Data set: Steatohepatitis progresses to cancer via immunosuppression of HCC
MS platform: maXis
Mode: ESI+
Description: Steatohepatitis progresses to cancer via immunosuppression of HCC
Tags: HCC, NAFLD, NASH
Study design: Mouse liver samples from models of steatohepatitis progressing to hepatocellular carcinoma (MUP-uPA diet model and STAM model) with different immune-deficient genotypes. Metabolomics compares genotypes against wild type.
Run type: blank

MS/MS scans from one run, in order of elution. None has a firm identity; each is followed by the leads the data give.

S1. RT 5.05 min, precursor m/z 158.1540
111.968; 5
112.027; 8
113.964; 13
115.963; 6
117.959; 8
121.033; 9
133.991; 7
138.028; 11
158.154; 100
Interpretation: Best ion formula, uncertain: C9H20NO+. A better scan would help confirm this.

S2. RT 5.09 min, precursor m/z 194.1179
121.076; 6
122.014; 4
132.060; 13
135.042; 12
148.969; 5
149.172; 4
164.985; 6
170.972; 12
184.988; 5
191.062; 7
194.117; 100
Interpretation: Best ion formula, uncertain: C11H16NO2+. A better scan would help confirm this.

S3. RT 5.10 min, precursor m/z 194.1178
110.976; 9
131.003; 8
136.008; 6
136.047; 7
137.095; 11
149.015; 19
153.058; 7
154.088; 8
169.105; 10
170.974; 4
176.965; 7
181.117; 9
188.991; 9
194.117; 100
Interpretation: Best ion formula, uncertain: C11H16NO2+.

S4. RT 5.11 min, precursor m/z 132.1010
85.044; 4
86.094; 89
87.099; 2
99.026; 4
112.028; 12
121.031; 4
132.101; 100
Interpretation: The ion is C6H14NO2+. A better scan would help confirm this.

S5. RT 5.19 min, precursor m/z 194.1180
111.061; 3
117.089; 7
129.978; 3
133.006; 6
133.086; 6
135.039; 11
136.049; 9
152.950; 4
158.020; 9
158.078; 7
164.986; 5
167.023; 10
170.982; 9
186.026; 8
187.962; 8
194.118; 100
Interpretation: Best ion formula, uncertain: C11H16NO2+. A better scan would help confirm this.

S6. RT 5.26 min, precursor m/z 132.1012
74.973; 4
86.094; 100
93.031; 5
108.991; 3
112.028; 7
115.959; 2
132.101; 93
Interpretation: Best ion formula, uncertain: C6H14NO2+.

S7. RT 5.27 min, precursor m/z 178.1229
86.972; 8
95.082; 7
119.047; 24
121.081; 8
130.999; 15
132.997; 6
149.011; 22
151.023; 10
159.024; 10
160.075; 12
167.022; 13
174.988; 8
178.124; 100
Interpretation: The ion is C11H16NO+. A better scan would help confirm this.

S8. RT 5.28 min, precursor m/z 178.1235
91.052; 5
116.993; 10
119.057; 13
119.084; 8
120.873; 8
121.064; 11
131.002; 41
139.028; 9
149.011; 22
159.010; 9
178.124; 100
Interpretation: The ion is C11H16NO+. A better scan would help confirm this.

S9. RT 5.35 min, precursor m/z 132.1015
86.069; 4
86.095; 78 <C5H12N+ loss of CH2O2>
87.097; 10
104.008; 3
112.026; 6
120.025; 4
128.063; 3
132.102; 100 <C6H14NO2+ precursor>
Interpretation: Likely formula C6H13NO2 ([M+H]+, ion C6H14NO2+). Class: Carboxylic acids and derivatives. A better scan would help confirm this.
Chance of each structure for C6H13NO2 [M+H]+: Leucine, CC(C)CC(N)C(=O)O: 0.19; Isoleucine, CCC(C)C(N)C(=O)O: 0.04; other: 0.77

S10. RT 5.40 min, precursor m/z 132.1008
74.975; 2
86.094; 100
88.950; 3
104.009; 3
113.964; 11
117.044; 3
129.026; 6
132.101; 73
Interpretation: The ion is C6H14NO2+. A better scan would help confirm this.

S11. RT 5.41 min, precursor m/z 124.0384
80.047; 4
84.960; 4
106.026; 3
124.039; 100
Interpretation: Best ion formula, uncertain: C6H6NO2+. A better scan would help confirm this.

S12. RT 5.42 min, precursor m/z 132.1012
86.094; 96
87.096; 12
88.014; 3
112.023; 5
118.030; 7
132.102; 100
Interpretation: The ion is C6H14NO2+.

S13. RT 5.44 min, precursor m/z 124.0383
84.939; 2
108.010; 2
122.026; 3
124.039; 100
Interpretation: Best ion formula, uncertain: C6H6NO2+. A better scan would help confirm this.

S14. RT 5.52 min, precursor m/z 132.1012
86.095; 70 <C5H12N+ loss of CH2O2>
87.081; 4 <C5H11O+ loss of CH3NO>
87.100; 8
88.009; 2
93.020; 4
112.031; 6
112.990; 2
121.030; 3
132.102; 100 <C6H14NO2+ precursor>
Interpretation: Tentatively Leucine, CC(C)CC(N)C(=O)O or a related isomer (C6H13NO2, [M+H]+). Class: Carboxylic acids and derivatives.
Chance of each structure for C6H13NO2 [M+H]+: Leucine, CC(C)CC(N)C(=O)O: 0.60; Isoleucine, CCC(C)C(N)C(=O)O: 0.07; other: 0.33

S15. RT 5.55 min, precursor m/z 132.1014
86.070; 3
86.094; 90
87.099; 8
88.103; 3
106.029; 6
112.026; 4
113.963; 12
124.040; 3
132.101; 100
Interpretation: The ion is C6H14NO2+. A better scan would help confirm this.
